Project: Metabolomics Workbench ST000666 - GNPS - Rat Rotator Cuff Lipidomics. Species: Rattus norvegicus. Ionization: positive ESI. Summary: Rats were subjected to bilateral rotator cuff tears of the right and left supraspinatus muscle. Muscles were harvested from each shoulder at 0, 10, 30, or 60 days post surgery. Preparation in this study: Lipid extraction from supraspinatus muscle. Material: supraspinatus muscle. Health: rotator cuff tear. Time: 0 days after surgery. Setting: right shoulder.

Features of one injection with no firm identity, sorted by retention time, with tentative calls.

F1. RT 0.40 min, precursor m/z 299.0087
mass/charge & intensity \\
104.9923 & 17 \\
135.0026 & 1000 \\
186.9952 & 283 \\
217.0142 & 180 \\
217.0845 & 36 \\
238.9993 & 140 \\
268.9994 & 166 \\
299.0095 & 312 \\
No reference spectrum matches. No formula scored well.

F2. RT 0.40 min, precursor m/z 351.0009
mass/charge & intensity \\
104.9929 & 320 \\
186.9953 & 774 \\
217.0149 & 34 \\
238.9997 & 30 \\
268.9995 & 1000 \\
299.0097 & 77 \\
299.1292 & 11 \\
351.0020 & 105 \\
Reads as salt cluster ion (C8H12O8Na5+). Confidence 0.88.

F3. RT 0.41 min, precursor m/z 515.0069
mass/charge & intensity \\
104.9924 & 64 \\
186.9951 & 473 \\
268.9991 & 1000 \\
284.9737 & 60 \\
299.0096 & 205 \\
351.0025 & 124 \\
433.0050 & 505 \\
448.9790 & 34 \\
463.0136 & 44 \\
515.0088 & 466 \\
Reads as salt cluster ion (C12H18O12Na7+). Confidence 0.92.

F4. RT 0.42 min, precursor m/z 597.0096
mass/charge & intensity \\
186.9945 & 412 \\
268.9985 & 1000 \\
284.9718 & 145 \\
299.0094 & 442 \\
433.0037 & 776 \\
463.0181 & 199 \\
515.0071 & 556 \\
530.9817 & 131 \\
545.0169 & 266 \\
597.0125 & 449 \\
Reads as salt cluster ion (C14H21O14Na8+). Confidence 0.87.

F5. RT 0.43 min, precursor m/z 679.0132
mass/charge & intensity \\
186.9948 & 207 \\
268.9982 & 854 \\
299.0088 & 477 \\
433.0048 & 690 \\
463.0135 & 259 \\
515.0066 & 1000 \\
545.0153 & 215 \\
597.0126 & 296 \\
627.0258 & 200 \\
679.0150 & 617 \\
Reads as salt cluster ion (C16H24O16Na9+). Confidence 0.87.

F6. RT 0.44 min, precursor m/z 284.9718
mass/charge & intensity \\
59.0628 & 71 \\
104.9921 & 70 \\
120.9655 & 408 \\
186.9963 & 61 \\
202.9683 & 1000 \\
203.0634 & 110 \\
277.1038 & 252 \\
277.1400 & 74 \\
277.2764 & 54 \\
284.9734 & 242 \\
Likely inorganic or metal-containing ion. Confidence 0.80.

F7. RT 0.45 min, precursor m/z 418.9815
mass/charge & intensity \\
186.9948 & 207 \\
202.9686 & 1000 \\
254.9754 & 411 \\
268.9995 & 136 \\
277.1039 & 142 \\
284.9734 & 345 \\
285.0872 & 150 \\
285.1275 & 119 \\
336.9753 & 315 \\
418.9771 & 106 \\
Ion formula probably C16H8Cl2F3N2O4+. Confidence 0.52.

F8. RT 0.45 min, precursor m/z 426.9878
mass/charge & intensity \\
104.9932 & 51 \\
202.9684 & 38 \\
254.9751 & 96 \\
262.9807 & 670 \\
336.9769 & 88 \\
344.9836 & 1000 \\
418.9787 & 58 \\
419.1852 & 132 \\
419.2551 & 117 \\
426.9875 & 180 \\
Likely inorganic or metal-containing ion. Confidence 0.80.

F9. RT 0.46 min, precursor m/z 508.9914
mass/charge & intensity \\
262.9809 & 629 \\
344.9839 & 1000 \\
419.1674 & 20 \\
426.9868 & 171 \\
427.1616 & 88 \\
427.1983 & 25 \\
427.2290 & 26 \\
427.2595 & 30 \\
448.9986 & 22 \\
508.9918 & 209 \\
Likely inorganic or metal-containing ion. Confidence 0.80.

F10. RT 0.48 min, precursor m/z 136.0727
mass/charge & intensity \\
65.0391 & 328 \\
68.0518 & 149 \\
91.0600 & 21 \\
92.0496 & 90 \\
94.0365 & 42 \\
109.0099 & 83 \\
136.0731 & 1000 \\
Ion formula probably C6H11NNaO+. This ion alone may not settle the call.

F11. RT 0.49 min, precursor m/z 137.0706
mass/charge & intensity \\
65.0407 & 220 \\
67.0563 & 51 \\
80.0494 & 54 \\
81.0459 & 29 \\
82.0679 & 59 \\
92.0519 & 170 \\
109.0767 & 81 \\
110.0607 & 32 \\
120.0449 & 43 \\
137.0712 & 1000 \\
Ion formula probably C7H9N2O+. This spectrum alone may not be enough to confirm it.

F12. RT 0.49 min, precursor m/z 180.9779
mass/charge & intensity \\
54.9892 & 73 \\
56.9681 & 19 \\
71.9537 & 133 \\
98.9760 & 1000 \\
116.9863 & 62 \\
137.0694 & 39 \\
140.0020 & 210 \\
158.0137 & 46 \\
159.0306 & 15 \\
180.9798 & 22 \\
Likely inorganic or metal-containing ion. Confidence 0.80.

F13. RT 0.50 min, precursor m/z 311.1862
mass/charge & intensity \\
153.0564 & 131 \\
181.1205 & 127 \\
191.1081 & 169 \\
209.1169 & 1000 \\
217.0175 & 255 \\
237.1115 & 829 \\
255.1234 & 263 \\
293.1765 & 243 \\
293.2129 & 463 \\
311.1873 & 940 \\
Ion formula probably C17H27O5+. This scan alone may not settle the call. Confidence 0.77.
Peak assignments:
m/z 311.1873 precursor
m/z 255.1234 C13H19O5+ loss of C4H8
m/z 237.1115 C13H17O4+ loss of C4H10O
m/z 209.1169 C12H17O3+

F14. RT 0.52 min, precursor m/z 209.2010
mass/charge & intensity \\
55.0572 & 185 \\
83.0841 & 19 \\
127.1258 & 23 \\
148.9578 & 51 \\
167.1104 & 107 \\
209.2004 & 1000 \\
Ion formula probably C13H25N2+. This spectrum alone may not be enough to confirm it.

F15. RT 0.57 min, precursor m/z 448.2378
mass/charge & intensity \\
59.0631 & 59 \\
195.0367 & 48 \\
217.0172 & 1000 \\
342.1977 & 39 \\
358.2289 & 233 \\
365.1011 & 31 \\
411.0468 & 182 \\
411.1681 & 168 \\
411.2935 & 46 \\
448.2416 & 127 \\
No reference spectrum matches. Ranked ion formulas (unconfirmed): C21H40NO5P2+ (score 0.10, explains 47%).
